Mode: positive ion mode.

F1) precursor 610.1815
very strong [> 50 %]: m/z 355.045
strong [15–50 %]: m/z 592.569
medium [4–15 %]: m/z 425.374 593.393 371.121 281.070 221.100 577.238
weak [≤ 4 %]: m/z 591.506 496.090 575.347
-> Reads as siloxane background ion. A better scan would help confirm this. Estimated probability 0.93. Observed at 432 s.

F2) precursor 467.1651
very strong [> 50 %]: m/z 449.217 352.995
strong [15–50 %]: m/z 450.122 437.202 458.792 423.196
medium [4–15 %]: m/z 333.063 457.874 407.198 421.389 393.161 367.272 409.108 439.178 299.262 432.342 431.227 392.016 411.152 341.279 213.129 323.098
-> Ion formula probably C24H28NaO8+. A better scan would help confirm this. Much of the strong signal is not assigned to this ion. Observed at 434 s.

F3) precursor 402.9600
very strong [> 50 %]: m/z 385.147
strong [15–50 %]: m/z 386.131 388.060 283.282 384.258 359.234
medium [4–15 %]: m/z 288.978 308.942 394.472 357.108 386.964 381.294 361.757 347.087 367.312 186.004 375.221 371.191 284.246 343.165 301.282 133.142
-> Reads as inorganic or metal-containing ion. A better scan would help confirm this. Estimated probability 0.78. Observed at 435 s.

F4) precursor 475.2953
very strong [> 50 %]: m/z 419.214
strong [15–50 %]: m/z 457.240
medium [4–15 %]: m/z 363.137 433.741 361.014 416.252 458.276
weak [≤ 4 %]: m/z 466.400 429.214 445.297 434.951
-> Ion formula probably C28H44O4P+. A better scan would help confirm this. Much of the strong signal is not assigned to this ion. Observed at 443 s.

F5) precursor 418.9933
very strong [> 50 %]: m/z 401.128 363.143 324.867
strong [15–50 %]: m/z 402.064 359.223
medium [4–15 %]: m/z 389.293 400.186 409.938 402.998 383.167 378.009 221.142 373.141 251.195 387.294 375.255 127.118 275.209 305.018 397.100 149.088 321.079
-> Reads as inorganic or metal-containing ion. A better scan would help confirm this. Estimated probability 0.78. Observed at 449 s.

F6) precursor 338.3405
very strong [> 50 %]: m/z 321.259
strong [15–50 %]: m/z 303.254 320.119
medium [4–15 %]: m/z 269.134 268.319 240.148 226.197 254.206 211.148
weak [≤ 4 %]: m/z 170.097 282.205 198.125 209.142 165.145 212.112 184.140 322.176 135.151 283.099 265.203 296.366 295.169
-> Ion formula probably C22H44NO+. A better scan would help confirm this. Much of the strong signal is not assigned to this ion. Observed at 450 s.

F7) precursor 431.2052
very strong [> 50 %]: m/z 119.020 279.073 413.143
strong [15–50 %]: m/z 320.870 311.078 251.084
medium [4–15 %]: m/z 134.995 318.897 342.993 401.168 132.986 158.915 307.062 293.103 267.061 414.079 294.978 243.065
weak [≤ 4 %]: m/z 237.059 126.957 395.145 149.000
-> Ion formula probably C24H31O7+. A better scan would help confirm this. Much of the strong signal is not assigned to this ion. Observed at 463 s.

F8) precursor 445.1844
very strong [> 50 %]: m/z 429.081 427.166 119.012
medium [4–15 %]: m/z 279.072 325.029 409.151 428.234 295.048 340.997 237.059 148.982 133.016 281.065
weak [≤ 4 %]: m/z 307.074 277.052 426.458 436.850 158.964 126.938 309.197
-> Ion formula C24H29O8+; adduct and structure open. A better scan would help confirm this. Much of the strong signal is not assigned to this ion. Observed at 464 s.

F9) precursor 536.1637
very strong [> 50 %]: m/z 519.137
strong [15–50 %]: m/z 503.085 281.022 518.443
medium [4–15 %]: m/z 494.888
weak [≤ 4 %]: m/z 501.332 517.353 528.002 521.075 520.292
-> Reads as siloxane background ion. A better scan would help confirm this. Estimated probability 0.93. Observed at 470 s.

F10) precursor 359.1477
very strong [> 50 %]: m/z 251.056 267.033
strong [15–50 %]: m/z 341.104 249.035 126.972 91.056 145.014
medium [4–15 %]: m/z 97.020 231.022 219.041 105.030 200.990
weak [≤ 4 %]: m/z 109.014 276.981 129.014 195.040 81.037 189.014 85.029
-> Ion formula probably C20H23O6+. A better scan would help confirm this. Much of the strong signal is not assigned to this ion. Observed at 487 s.

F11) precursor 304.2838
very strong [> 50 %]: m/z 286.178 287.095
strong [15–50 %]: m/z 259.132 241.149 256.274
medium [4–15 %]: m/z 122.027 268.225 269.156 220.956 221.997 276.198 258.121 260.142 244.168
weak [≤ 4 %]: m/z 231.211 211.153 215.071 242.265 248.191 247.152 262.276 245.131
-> Ion formula probably C17H38NO3+. A better scan would help confirm this. Much of the strong signal is not assigned to this ion. Observed at 490 s.

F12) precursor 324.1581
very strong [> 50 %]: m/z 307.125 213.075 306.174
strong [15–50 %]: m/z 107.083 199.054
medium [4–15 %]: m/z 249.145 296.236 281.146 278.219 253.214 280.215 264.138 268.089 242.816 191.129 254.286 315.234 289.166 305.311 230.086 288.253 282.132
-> Ion formula probably C20H22NO3+. A better scan would help confirm this. Much of the strong signal is not assigned to this ion. Observed at 499 s.

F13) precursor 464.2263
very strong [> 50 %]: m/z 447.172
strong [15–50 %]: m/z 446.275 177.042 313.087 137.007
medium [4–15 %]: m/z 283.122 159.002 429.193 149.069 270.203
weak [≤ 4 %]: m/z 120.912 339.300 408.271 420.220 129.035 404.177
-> Ion formula probably C24H34NO8+. A better scan would help confirm this. Much of the strong signal is not assigned to this ion. Observed at 513 s.

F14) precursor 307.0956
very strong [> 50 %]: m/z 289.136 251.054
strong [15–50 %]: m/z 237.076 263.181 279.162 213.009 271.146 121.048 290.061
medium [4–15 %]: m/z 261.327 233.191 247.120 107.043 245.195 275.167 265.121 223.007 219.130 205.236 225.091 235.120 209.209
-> Ion formula probably C19H15O4+. A better scan would help confirm this. Much of the strong signal is not assigned to this ion. Observed at 515 s.

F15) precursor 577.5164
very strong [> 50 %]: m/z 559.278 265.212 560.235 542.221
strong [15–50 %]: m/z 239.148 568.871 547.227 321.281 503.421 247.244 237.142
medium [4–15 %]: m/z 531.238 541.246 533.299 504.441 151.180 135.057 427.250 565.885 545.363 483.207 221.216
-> Ion formula probably C37H69O4+. Much of the strong signal is not assigned to this ion. Observed at 564 s.

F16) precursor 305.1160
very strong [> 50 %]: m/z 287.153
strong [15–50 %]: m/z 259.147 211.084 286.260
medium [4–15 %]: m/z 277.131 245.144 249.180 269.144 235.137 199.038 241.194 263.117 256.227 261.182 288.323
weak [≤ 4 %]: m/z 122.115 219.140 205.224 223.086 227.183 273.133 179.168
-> Ion formula C20H17O3+; adduct and structure open. A better scan would help confirm this. Much of the strong signal is not assigned to this ion. Observed at 565 s.

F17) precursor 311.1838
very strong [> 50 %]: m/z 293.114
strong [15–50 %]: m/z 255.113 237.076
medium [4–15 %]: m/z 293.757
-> Ion formula C17H27O5+; adduct and structure open. A better scan would help confirm this. Much of the strong signal is not assigned to this ion. Observed at 570 s.

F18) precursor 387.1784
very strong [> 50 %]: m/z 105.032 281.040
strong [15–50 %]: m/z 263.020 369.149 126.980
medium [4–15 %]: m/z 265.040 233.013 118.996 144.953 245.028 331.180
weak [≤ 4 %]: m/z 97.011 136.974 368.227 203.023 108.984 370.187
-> Ion formula probably C22H27O6+. Much of the strong signal is not assigned to this ion. Observed at 572 s.

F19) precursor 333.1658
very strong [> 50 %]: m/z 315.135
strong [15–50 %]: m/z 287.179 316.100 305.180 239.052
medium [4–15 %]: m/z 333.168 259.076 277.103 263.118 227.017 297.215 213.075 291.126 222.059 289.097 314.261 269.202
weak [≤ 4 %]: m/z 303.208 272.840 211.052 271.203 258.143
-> Ion formula probably C17H26NaO5+. A better scan would help confirm this. Much of the strong signal is not assigned to this ion. Observed at 574 s.

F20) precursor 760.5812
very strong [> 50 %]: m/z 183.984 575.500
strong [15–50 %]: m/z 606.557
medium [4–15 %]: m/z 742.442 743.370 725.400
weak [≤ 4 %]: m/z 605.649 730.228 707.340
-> Ion formula C42H83NO8P+; adduct and structure open. Much of the strong signal is not assigned to this ion. Observed at 584 s.

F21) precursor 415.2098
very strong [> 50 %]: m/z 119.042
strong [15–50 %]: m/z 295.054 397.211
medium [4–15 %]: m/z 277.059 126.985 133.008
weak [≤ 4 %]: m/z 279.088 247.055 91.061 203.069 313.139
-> Ion formula probably C24H31O6+. A better scan would help confirm this. Much of the strong signal is not assigned to this ion. Observed at 585 s.

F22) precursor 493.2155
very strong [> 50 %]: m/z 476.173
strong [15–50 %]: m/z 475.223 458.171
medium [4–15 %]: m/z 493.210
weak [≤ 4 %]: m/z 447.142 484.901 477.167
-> Ion formula probably C24H33N2O9+. A better scan would help confirm this. Much of the strong signal is not assigned to this ion. Observed at 587 s.

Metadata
Species: Homo sapiens
Mass spectrometer: LTQ Orbitrap Velos
Preparation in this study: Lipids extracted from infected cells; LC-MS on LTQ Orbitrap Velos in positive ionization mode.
Sample: treatment: mock infection; method: lipidomics, positive ionization, LTQ Orbitrap Velos; material: cells; dose: MOI 5; time: 60 h post-infection; strain: 2B4
Dataset: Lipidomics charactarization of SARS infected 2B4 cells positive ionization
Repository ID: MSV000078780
